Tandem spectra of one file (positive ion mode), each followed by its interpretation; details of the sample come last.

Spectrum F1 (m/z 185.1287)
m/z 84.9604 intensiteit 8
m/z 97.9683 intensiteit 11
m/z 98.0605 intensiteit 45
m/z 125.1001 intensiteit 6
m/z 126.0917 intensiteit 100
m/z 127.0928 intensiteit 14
Likely N-[3-(2-oxopyrrolidin-1-yl)propyl]acetamide, CC(=O)NCCCN1CCCC1=O (C9H16N2O2, [M+H]+). Confidence 0.73. Elutes at 0.9 min.
Peak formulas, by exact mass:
- 126.0917 C7H12NO+ (*CCCN1CCCC1=O)
- 98.0605 C5H8NO+ loss of C4H9NO
Structure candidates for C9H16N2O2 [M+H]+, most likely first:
- 73% N-[3-(2-oxopyrrolidin-1-yl)propyl]acetamide, CC(=O)NCCCN1CCCC1=O
- 27% other

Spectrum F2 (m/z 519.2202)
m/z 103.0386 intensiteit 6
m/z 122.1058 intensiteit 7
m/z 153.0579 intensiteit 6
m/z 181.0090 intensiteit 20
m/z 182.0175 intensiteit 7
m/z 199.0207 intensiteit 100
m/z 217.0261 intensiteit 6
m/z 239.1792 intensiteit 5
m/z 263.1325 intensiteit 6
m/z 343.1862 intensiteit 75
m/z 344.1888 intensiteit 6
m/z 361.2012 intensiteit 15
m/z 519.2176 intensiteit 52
Likely formula C25H36O10 ([M+Na]+, ion C25H36NaO10+). Confidence 0.88. Elutes at 3.3 min.
Peak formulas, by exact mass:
- 519.2176 C25H36NaO10+ (precursor)
- 361.2012 C21H29O5+
- 239.1792 C18H23+
- 199.0207 C6H8NaO6+
- 103.0386 C4H7O3+

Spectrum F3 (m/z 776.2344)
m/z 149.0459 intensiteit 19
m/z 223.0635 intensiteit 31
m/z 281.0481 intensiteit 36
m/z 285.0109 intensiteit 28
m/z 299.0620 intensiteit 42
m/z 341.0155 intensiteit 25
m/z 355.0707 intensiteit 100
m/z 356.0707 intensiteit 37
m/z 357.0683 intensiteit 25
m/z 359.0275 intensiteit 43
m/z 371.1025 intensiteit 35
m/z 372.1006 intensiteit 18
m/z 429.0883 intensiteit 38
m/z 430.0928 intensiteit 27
Small ions: 149.0459 C6H5N4O+. Elutes at 10.1 min.

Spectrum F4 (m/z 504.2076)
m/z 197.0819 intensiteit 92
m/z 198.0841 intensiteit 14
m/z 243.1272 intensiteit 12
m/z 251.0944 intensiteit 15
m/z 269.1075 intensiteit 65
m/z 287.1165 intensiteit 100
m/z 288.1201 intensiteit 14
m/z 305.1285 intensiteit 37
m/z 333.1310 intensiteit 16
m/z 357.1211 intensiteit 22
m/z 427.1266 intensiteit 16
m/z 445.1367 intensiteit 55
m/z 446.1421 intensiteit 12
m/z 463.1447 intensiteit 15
Composition C22H34NO12+; not identified further. This scan alone may not settle the call. Elutes at 3.6 min.

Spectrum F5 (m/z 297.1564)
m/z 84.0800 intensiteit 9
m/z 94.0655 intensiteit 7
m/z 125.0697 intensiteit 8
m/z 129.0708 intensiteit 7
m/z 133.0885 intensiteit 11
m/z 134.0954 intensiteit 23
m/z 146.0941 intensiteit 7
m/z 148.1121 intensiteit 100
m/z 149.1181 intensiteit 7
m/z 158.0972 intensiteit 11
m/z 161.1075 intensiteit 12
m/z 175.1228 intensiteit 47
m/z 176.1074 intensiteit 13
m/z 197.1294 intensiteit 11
Small ions: 161.1075 C10H13N2+, 148.1121 C10H14N+, 94.0655 C6H8N+. Tentative formulas, best first: C13H21N4O4+, score 0.20. Elutes at 0.7 min.

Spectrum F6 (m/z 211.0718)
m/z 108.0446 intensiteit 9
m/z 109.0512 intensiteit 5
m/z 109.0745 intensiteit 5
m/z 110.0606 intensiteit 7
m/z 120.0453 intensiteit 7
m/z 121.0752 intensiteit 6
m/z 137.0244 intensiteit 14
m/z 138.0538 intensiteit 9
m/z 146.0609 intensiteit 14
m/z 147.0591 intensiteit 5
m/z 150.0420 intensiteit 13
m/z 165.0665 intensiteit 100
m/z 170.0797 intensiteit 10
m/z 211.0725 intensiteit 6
Likely formula C9H10N2O4 ([M+H]+, ion C9H11N2O4+). Class: Carboxylic acids and derivatives. This scan alone may not settle the call. Confidence 0.75. Elutes at 0.6 min.
Peak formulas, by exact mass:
- 211.0725 C9H11N2O4+ (precursor)
- 165.0665 C8H9N2O2+ loss of CH2O2
- 150.0420 C7H6N2O2+•
- 121.0752 C7H9N2+ loss of C2H2O4
- 120.0453 C7H6NO+ loss of C2H5NO3
- 110.0606 C6H8NO+
- 108.0446 C6H6NO+
Structure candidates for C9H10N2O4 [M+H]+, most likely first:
- 19% 2-[(1-methyl-6-oxopyridine-3-carbonyl)amino]acetic acid, Cn1cc(C(=O)NCC(=O)O)ccc1=O
- 81% other

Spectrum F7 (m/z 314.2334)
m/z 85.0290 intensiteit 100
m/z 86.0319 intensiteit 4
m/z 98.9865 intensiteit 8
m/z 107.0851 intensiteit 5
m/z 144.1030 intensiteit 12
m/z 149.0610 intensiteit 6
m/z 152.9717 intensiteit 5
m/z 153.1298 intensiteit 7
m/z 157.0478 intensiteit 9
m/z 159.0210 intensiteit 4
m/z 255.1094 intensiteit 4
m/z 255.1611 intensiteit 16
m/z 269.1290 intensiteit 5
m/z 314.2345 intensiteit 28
Composition C17H32NO4+; not identified further. Class: Fatty Acyls. This scan alone may not settle the call. Confidence 0.98. Elutes at 4.6 min.
Peak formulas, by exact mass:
- 314.2345 C17H32NO4+ (precursor)
- 107.0851 C8H11+
- 85.0290 C4H5O2+

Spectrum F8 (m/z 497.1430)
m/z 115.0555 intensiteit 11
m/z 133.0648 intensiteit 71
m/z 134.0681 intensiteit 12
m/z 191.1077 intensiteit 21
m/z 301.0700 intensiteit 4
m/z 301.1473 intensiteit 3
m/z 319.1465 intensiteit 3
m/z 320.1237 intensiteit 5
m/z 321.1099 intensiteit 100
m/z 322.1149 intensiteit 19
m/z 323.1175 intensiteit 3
[M+Na]+ of C24H26O10; a weak lead is Enterolactone 3'-glucuronide, O=C1OCC(Cc2cccc(O)c2)C1Cc1cccc(OC2OC(C(=O)O)C(O)C(O)C2O)c1 or something close to it. Confidence 0.60. Elutes at 3.8 min.
Peak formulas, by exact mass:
- 321.1099 C18H18NaO4+
- 301.0700 C16H13O6+
- 133.0648 C9H9O+
Structure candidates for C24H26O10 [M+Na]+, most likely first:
- 18% Enterolactone 3'-glucuronide, O=C1OCC(Cc2cccc(O)c2)C1Cc1cccc(OC2OC(C(=O)O)C(O)C(O)C2O)c1
- 6% Enterolactone 3''-glucuronide, O=C1OCC(Cc2cccc(OC3OC(C(=O)O)C(O)C(O)C3O)c2)C1Cc1cccc(O)c1
- 76% other

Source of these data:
Sample origin: Homo sapiens
Acquired on: maXis
Study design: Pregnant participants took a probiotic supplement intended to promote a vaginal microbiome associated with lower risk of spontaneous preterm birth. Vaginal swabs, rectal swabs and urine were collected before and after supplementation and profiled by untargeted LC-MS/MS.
Sample: clinical group: pregnant; treatment: after probiotic supplement; method: C18 RP-UHPLC, positive, Bruker maXis Impact; material: urine
Study: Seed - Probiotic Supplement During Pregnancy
